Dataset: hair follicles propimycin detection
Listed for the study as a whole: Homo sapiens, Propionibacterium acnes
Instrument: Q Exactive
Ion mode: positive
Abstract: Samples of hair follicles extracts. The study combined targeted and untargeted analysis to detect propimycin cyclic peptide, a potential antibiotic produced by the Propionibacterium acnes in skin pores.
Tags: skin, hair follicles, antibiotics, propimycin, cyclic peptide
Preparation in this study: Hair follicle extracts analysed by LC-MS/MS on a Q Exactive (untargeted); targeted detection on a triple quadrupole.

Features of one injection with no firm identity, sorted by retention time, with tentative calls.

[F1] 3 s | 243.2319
- 81.071 / 28.5 C6H9+
- 83.050 / 7.2 C5H7O+
- 83.086 / 37.2 C6H11+
- 85.101 / 65.7 C6H13+
- 89.060 / 60.8
- 93.071 / 14.6 C7H9+
- 95.086 / 42.0 C7H11+
- 97.102 / 25.6
- 101.061 / 17.9
- 103.075 / 62.5 C5H11O2+
- 107.087 / 8.2
- 109.103 / 30.7
- 117.092 / 20.9
- 121.102 / 9.2
- 135.118 / 7.8
- 139.113 / 7.4
- 149.134 / 7.2
- 161.084 / 19.0
- 202.109 / 30.1
- 205.198 / 8.3
- 220.123 / 25.7
- 243.232 / 100.0 precursor
Interpretation: Likely formula C15H30O2 ([M+H]+, ion C15H31O2+). Likely class: Fatty Acyls. A better scan would help confirm this.
Possible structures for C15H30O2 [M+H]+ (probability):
  Methyl tetradecanoate, CCCCCCCCCCCCCC(=O)OC 0.41
  other 0.59

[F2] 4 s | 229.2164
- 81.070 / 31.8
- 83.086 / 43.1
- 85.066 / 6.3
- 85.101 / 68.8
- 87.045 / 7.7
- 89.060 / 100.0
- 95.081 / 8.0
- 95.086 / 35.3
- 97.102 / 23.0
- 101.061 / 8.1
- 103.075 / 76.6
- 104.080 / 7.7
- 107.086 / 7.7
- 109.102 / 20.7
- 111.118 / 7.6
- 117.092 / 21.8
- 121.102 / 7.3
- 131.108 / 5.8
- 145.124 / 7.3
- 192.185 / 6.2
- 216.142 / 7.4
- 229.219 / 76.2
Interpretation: Formula candidates: C14H29O2+ (74% of fragment height). If right, neutral C14H28O2, [M+H]+. Assuming C14H29O2+: peaks explained: 111.118 C8H15+, 107.086 C8H11+, 103.075 C5H11O2+, 101.061 C5H9O2+, 97.102 C7H13+, 95.086 C7H11+, 87.045 C4H7O2+, 85.101 C6H13+, 85.066 C5H9O+, 83.086 C6H11+, 81.070 C6H9+.

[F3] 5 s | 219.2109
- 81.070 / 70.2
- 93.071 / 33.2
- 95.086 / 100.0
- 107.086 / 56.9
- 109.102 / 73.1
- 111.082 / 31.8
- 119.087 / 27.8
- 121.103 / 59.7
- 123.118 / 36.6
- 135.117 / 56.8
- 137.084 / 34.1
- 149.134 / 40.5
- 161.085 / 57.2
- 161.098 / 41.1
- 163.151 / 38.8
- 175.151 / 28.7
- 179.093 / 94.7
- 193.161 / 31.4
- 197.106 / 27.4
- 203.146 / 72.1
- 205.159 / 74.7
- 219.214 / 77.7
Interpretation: Tentative composition C16H27+. A better scan would help confirm this.

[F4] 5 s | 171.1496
- 79.055 / 2.8
- 81.071 / 8.1 C6H9+
- 83.050 / 4.8 C5H7O+
- 83.086 / 54.5 C6H11+
- 84.090 / 2.7
- 85.066 / 2.3
- 89.071 / 72.0 C3H9N2O+
- 90.075 / 2.5
- 91.030 / 2.2
- 93.070 / 9.9 C7H9+
- 95.086 / 14.4 C7H11+
- 97.066 / 7.1
- 97.101 / 40.6 C7H13+
- 107.085 / 9.8 C8H11+
- 109.102 / 6.0
- 111.081 / 5.3 C7H11O+
- 111.118 / 6.8
- 125.097 / 2.9
- 132.057 / 7.5
- 135.117 / 13.2
- 153.129 / 7.6
- 171.149 / 100.0 precursor
Interpretation: Likely formula C9H18N2O ([M+H]+, ion C9H19N2O+).
Possible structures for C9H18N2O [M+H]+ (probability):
  3-Cyclohexyl-1,1-dimethylurea, CN(C)C(=O)NC1CCCCC1 0.13
  1-Cyclohexyl-3-ethylurea, CCNC(=O)NC1CCCCC1 0.05
  other 0.82

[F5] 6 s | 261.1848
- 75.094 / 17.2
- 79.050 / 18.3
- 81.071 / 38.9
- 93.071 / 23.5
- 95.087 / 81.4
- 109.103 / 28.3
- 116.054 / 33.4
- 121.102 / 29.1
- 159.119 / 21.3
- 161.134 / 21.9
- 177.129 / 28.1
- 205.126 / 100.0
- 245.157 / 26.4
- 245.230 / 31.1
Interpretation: By mass alone: 81.071 C6H9+.

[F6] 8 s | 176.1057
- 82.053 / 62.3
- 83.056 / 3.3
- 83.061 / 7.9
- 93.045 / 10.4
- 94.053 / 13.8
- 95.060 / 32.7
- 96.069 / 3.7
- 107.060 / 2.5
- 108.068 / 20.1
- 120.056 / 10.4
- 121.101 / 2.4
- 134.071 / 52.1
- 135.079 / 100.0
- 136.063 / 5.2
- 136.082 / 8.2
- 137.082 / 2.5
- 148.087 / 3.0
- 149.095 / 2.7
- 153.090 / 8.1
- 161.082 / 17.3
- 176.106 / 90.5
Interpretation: Tentative composition C11H14NO+. A better scan would help confirm this.

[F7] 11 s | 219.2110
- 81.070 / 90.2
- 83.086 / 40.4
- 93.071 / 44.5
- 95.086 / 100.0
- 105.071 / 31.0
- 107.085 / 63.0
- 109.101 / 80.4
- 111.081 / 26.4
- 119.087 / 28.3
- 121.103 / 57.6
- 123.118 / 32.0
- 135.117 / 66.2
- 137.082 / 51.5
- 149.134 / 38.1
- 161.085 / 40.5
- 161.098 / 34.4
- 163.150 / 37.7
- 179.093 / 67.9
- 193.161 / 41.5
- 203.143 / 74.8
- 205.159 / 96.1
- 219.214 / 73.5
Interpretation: The ion is C16H27+.

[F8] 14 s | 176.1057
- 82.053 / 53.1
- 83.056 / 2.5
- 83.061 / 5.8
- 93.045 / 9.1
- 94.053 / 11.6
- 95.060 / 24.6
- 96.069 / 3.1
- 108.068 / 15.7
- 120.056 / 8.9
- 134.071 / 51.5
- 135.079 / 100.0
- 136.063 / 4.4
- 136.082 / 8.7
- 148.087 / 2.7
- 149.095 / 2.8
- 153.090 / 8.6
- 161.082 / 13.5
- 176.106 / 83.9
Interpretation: Tentative composition C11H14NO+. A better scan would help confirm this.

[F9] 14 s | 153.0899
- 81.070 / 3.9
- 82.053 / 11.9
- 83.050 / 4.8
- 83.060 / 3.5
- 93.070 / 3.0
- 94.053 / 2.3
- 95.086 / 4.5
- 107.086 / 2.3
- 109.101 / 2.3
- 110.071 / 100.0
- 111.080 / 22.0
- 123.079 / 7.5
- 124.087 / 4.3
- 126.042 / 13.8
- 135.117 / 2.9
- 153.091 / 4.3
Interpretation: Tentative composition C9H13O2+. A better scan would help confirm this.

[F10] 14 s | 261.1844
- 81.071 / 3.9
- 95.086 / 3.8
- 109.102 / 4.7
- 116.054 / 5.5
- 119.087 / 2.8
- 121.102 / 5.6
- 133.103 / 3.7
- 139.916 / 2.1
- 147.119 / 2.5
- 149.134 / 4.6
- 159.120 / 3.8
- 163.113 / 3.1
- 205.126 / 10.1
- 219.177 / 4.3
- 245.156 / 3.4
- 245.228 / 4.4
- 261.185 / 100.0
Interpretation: Tentative composition C17H25O2+. A better scan would help confirm this.

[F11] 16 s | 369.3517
- 81.071 / 29.2 C6H9+
- 83.087 / 23.0 C6H11+
- 85.102 / 9.1 C6H13+
- 95.086 / 47.0 C7H11+
- 105.071 / 9.2 C8H9+
- 107.087 / 21.5
- 109.101 / 49.8 C8H13+
- 121.102 / 12.3
- 123.118 / 22.3
- 133.103 / 23.8
- 135.117 / 49.5
- 137.134 / 9.0
- 147.117 / 86.5 C11H15+
- 149.134 / 25.4
- 161.135 / 64.5
- 175.149 / 32.0 C13H19+
- 189.167 / 15.9
- 203.182 / 8.9
- 215.181 / 13.9 C16H23+
- 233.229 / 9.0
- 243.214 / 15.1
- 369.352 / 100.0 precursor
Interpretation: [M+H-2H2O]+ of C27H48O2; a weak lead is 5-beta-cholestan-3-beta,6-beta-diol, CC(C)CCCC(C)C1CCC2C3CC(O)C4CC(O)CCC4(C)C3CCC12C or something close to it.
Possible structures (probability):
  Cholesterol, CC(C)CCCC(C)C1CCC2C3CC=C4CC(O)CCC4(C)C3CCC12C as [M+H-H2O]+ 0.30
  5-beta-cholestan-3-beta,6-beta-diol, CC(C)CCCC(C)C1CCC2C3CC(O)C4CC(O)CCC4(C)C3CCC12C as [M+H-2H2O]+ 0.05
  other 0.65

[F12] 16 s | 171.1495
- 79.055 / 2.4
- 81.070 / 9.8 C6H9+
- 83.050 / 2.7
- 83.086 / 45.9 C6H11+
- 89.071 / 71.6 C3H9N2O+
- 91.030 / 2.3
- 93.070 / 10.1 C7H9+
- 95.086 / 10.5 C7H11+
- 96.090 / 2.6
- 97.066 / 9.0
- 97.101 / 36.1 C7H13+
- 98.105 / 2.6
- 107.086 / 10.9 C8H11+
- 109.102 / 5.8
- 111.045 / 2.4
- 111.118 / 5.9
- 125.097 / 2.7
- 132.057 / 6.9
- 135.117 / 14.2
- 153.093 / 2.3
- 153.128 / 9.9
- 171.149 / 100.0 precursor
Interpretation: Likely formula C9H18N2O ([M+H]+, ion C9H19N2O+).
Possible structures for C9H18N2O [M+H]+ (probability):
  3-Cyclohexyl-1,1-dimethylurea, CN(C)C(=O)NC1CCCCC1 0.13
  1-Cyclohexyl-3-ethylurea, CCNC(=O)NC1CCCCC1 0.05
  other 0.82

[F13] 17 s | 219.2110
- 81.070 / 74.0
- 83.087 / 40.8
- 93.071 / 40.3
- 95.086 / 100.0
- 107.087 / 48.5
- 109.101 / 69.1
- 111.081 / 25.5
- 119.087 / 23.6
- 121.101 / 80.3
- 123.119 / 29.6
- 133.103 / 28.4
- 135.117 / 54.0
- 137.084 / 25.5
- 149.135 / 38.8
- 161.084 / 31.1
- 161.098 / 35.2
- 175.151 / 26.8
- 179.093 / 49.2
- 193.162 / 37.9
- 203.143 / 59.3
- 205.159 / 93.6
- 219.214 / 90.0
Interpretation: The ion is C16H27+.

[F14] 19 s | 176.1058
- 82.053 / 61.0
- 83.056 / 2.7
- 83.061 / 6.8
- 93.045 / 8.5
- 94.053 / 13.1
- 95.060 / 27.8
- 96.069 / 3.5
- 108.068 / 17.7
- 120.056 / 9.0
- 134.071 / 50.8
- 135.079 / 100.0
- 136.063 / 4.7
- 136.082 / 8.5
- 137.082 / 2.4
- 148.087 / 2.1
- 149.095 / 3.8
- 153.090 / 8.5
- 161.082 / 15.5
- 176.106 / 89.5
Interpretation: Tentative composition C11H14NO+. A better scan would help confirm this.

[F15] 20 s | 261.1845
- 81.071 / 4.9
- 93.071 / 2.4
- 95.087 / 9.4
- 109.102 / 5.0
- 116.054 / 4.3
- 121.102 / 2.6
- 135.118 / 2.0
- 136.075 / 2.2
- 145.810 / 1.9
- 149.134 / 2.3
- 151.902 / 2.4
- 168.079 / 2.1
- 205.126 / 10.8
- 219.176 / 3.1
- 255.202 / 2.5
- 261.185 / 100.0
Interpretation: Tentative composition C17H25O2+. A better scan would help confirm this.
